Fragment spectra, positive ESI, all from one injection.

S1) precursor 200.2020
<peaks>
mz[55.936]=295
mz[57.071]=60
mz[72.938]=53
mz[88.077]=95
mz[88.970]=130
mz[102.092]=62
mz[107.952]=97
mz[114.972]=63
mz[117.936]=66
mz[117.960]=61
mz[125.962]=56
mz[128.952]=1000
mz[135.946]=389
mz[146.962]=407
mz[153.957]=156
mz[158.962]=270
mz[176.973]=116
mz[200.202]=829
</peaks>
Best ion formula, uncertain: C12H26NO+. Some main peaks are unassigned, so the spectrum may be mixed. Eluted at 4.3 min.

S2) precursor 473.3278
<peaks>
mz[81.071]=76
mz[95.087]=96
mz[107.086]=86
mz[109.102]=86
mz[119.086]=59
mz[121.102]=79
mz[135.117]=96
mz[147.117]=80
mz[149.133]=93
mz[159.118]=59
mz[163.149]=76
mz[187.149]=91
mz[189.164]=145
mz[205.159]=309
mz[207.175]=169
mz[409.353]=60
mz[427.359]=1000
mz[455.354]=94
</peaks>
Best ion formula, uncertain: C29H45O5+. This ion alone may not settle the call. Some main peaks are unassigned, so the spectrum may be mixed. Eluted at 4.3 min.

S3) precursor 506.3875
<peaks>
mz[69.071]=244 <C5H9+>
mz[81.071]=363 <C6H9+>
mz[93.071]=440 <C7H9+>
mz[95.087]=406 <C7H11+>
mz[105.071]=406 <C8H9+>
mz[107.087]=444 <C8H11+>
mz[109.102]=343 <C8H13+>
mz[119.087]=447 <C9H11+>
mz[121.102]=418
mz[133.102]=350 <C10H13+>
mz[135.118]=325 <C10H15+>
mz[145.102]=359 <C11H13+>
mz[147.118]=416 <C11H15+>
mz[159.118]=309 <C12H15+>
mz[173.134]=302 <C13H17+>
mz[175.150]=319 <C13H19+>
mz[437.346]=459
mz[455.355]=1000
</peaks>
C30H52NO5+; most likely C30H48O5 as [M+NH4]+. No structure assigned. Estimated probability 0.82. Eluted at 4.5 min.
Candidates for C30H48O5 [M+NH4]+, with the chance of each: C=C(CC(=O)OO)C1CCC2C3(C)CCC(C(C)CC=CC(C)(C)OO)C3(C)CCC23CC13CC: 6%; Ganoderiol D, CC(CCC(O)C(C)(O)CO)C1CCC2(C)C3=C(CCC12C)C1(C)CCC(=O)C(C)(C)C1CC3=O: 4%; not listed: 90%

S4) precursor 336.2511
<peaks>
mz[81.019]=1000
mz[94.027]=251 <C3H5NNaO+>
mz[108.043]=63 <C4H7NNaO+>
mz[122.058]=46 <C5H9NNaO+>
mz[136.074]=48 <C6H11NNaO+>
mz[165.113]=252
mz[180.100]=48 <C8H15NNaO2+>
mz[194.115]=108 <C9H17NNaO2+>
mz[220.131]=194 <C11H19NNaO2+>
mz[318.242]=98 <C18H33NNaO2+>
mz[336.252]=535 <precursor>
</peaks>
C18H35NNaO3+; most likely C18H35NO3 as [M+Na]+. No structure assigned. Estimated probability 0.83. Eluted at 4.6 min.

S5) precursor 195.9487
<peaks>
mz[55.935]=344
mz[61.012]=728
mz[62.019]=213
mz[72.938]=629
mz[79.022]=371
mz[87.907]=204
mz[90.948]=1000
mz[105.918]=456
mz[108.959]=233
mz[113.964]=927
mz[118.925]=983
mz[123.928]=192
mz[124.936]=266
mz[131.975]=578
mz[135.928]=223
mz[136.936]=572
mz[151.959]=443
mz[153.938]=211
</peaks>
Likely inorganic or metal-containing ion. Estimated probability 0.80. Eluted at 3.4 min.

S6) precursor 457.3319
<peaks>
mz[81.071]=288 <C6H9+>
mz[93.071]=358 <C7H9+>
mz[95.086]=479 <C7H11+>
mz[105.070]=312 <C8H9+>
mz[107.086]=565 <C8H11+>
mz[109.102]=426 <C8H13+>
mz[119.086]=357 <C9H11+>
mz[121.102]=447
mz[133.102]=339 <C10H13+>
mz[135.118]=322 <C10H15+>
mz[147.117]=328 <C11H15+>
mz[159.117]=248 <C12H15+>
mz[161.133]=234 <C12H17+>
mz[189.163]=314 <C14H21+>
mz[207.175]=311 <C14H23O+>
mz[217.123]=292 <C14H17O2+>
mz[439.319]=1000
mz[457.328]=422 <precursor>
</peaks>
Composition C29H45O4+; not identified further. Estimated probability 0.99. Eluted at 4.2 min.
Candidates for C29H44O4 [M+H]+, with the chance of each: CC(C)=CCCC1=C2C(CC3(C)C2CC(O)C2C4(C)CCC(O)C(C)C4CCC23C)OC1=O: 10%; not listed: 90%

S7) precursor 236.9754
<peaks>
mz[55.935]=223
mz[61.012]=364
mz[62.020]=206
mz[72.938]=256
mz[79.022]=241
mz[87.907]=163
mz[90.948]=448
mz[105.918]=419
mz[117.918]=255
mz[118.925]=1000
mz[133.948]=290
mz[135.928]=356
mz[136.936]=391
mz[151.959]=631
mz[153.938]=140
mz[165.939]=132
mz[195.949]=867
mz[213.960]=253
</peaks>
Likely inorganic or metal-containing ion. Estimated probability 0.80. Eluted at 3.8 min.

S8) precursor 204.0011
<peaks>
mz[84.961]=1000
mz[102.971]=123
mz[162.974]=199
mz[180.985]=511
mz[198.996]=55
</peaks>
Likely inorganic or metal-containing ion. Estimated probability 0.80. Eluted at 4.0 min.

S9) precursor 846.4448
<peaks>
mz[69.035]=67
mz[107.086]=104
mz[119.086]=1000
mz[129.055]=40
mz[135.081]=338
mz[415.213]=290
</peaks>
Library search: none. No confident formula. Low-mass fragments fit 119.086 C9H11+, 107.086 C8H11+, 69.035 C4H5O+. Eluted at 3.9 min.

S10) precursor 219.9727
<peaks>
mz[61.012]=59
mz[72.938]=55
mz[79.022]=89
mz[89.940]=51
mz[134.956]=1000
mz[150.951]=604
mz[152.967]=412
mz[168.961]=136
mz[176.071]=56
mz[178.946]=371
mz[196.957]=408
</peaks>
Likely inorganic or metal-containing ion. Estimated probability 0.80. Eluted at 3.3 min.

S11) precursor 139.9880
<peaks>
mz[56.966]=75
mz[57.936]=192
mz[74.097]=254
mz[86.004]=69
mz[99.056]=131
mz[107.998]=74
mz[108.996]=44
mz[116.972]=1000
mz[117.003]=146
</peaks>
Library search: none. No confident formula. Eluted at 3.3 min.

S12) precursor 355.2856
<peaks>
mz[55.055]=220 <C4H7+>
mz[57.071]=176 <C4H9+>
mz[67.055]=587 <C5H7+>
mz[69.071]=271 <C5H9+>
mz[81.071]=990 <C6H9+>
mz[83.087]=346 <C6H11+>
mz[93.071]=261 <C7H9+>
mz[95.087]=1000 <C7H11+>
mz[107.086]=236 <C8H11+>
mz[109.102]=573 <C8H13+>
mz[119.086]=240 <C9H11+>
mz[121.102]=336
mz[123.118]=255 <C9H15+>
mz[133.102]=242 <C10H13+>
mz[161.134]=252 <C12H17+>
mz[245.228]=633 <C18H29+>
mz[263.238]=538 <C18H31O+>
mz[337.275]=336 <C21H37O3+>
</peaks>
C21H39O4+; most likely C21H38O4 as [M+H]+. No structure assigned. Estimated probability 0.96. Eluted at 4.7 min.

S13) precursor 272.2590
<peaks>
mz[57.071]=109 <C4H9+>
mz[58.066]=223 <C3H8N+>
mz[71.086]=60 <C5H11+>
mz[84.960]=11
mz[85.102]=20 <C6H13+>
mz[104.071]=249 <C4H10NO2+>
mz[225.809]=11
mz[245.720]=11
mz[254.248]=13 <C16H32NO+>
mz[272.259]=1000 <precursor>
</peaks>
Likely 2-(Dodecyldimethylammonio)acetate, CCCCCCCCCCCC[N+](C)(C)CC(=O)[O-] or a close isomer (C16H33NO2, [M+H]+). Likely class: Carboxylic acids and derivatives. Estimated probability 0.82. Eluted at 3.6 min.
Candidates for C16H33NO2 [M+H]+, with the chance of each: 2-(Dodecyldimethylammonio)acetate, CCCCCCCCCCCC[N+](C)(C)CC(=O)[O-]: 82%; not listed: 18%

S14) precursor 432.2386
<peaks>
mz[69.034]=94 <C4H5O+>
mz[93.071]=66 <C7H9+>
mz[105.071]=1000 <C8H9+>
mz[121.065]=281 <C8H9O+>
mz[129.055]=50 <C6H9O3+>
mz[267.123]=44 <C14H19O5+>
mz[387.181]=187 <C22H27O6+>
mz[432.239]=52 <precursor>
</peaks>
Best ion formula, uncertain: C24H34NO6+. Estimated probability 0.85. Eluted at 3.5 min.

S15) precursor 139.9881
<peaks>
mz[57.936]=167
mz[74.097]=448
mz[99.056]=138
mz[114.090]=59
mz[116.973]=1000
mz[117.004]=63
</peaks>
Likely inorganic or metal-containing ion. This scan alone may not settle the call. Estimated probability 0.78. Eluted at 4.2 min.

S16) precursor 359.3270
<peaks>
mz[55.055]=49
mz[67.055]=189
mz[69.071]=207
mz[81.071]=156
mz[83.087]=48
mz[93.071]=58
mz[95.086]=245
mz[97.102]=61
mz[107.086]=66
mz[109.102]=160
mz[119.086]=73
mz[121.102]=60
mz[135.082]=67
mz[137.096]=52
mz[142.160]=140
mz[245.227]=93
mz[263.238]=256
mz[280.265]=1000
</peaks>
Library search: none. Ranked ion formulas (unconfirmed): C20H43N2O3+ (100% of fragment height). Under C20H43N2O3+: peaks explained: 280.265 C18H34NO+, 263.238 C18H31O+, 245.227 C18H29+, 142.160 C9H20N+, 137.096 C9H13O+, 135.082 C9H11O+, 119.086 C9H11+, 109.102 C8H13+, 107.086 C8H11+, 97.102 C7H13+, 95.086 C7H11+, 93.071 C7H9+, 83.087 C6H11+, 81.071 C6H9+, 69.071 C5H9+, 67.055 C5H7+, 55.055 C4H7+. Eluted at 4.6 min.

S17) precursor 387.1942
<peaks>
mz[57.071]=164 <C4H9+>
mz[71.050]=151 <C4H7O+>
mz[83.050]=238 <C5H7O+>
mz[101.061]=76 <C5H9O2+>
mz[175.016]=1000
mz[227.047]=59 <C12H7N2O3+>
mz[231.079]=81 <C12H11N2O3+>
mz[275.069]=166 <C13H11N2O5+>
mz[331.131]=887 <C17H19N2O5+>
mz[387.194]=497 <precursor>
</peaks>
Best ion formula, uncertain: C21H27N2O5+. Estimated probability 0.75. Eluted at 3.9 min.

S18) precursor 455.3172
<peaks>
mz[69.071]=502 <C5H9+>
mz[81.071]=489 <C6H9+>
mz[93.071]=428 <C7H9+>
mz[95.087]=937 <C7H11+>
mz[107.086]=840 <C8H11+>
mz[109.102]=823 <C8H13+>
mz[119.086]=659 <C9H11+>
mz[121.102]=742
mz[133.102]=582 <C10H13+>
mz[135.117]=474 <C10H15+>
mz[147.118]=611 <C11H15+>
mz[149.133]=433 <C11H17+>
mz[159.118]=470 <C12H15+>
mz[161.133]=564 <C12H17+>
mz[187.149]=644 <C14H19+>
mz[201.165]=780 <C15H21+>
mz[219.139]=954 <C14H19O2+>
mz[437.346]=1000
</peaks>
Composition C29H43O4+; not identified further. Estimated probability 1.00. Eluted at 4.3 min.

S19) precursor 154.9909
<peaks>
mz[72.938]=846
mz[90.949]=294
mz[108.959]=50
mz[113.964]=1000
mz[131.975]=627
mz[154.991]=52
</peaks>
Likely inorganic or metal-containing ion. Estimated probability 0.80. Eluted at 4.0 min.

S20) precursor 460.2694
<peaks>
mz[69.035]=44 <C4H5O+>
mz[107.086]=90 <C8H11+>
mz[119.086]=1000 <C9H11+>
mz[135.081]=257 <C9H11O+>
mz[281.139]=48 <C15H21O5+>
mz[415.213]=194 <C24H31O6+>
mz[460.271]=54 <precursor>
</peaks>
Best ion formula, uncertain: C26H38NO6+. This scan alone may not settle the call. Estimated probability 0.76. Eluted at 3.9 min.

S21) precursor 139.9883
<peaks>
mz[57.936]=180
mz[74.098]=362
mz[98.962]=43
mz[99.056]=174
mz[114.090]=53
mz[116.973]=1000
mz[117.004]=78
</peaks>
Likely inorganic or metal-containing ion. This scan alone may not settle the call. Estimated probability 0.77. Eluted at 3.8 min.

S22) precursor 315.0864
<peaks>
mz[272.068]=102 <C15H12O5+•>
mz[279.195]=83
mz[300.063]=593 <C16H12O6+•>
mz[315.086]=1000 <precursor>
</peaks>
Likely Velutin, COc1cc(O)c2c(=O)cc(-c3ccc(O)c(OC)c3)oc2c1 or a close isomer (C17H14O6, [M+H]+). Likely class: Flavonoids. Estimated probability 0.76. Eluted at 3.4 min.
Candidates for C17H14O6 [M+H]+, with the chance of each: Velutin, COc1cc(O)c2c(=O)cc(-c3ccc(O)c(OC)c3)oc2c1: 44%; Pilloin, COc1cc(O)c2c(=O)cc(-c3ccc(OC)c(O)c3)oc2c1: 11%; not listed: 45%

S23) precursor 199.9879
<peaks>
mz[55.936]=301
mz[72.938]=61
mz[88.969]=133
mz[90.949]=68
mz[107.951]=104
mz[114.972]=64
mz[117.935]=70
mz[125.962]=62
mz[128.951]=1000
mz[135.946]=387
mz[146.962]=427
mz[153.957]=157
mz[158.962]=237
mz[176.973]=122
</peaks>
Likely inorganic or metal-containing ion. Estimated probability 0.80. Eluted at 3.8 min.

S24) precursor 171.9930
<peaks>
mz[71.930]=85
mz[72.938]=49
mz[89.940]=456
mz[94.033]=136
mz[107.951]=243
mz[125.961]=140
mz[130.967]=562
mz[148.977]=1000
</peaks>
Likely inorganic or metal-containing ion. Estimated probability 0.80. Eluted at 3.5 min.

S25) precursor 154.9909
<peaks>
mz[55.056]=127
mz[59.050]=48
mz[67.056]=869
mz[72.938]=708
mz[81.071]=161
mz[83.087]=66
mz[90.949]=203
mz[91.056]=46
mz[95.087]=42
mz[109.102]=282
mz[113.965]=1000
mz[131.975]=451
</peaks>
Likely iron adduct ion: FeC4H7N2O+. Estimated probability 0.94. Eluted at 4.6 min.

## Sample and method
Organism: Tabernaemontana coffeoides
MS platform: Q Exactive
Extract: ethyl acetate (100%)
Method: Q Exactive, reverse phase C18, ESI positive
Material: leaves
Data set: sdiv ecometabolomics toydataset
Tags: ecometabolomics
Accession: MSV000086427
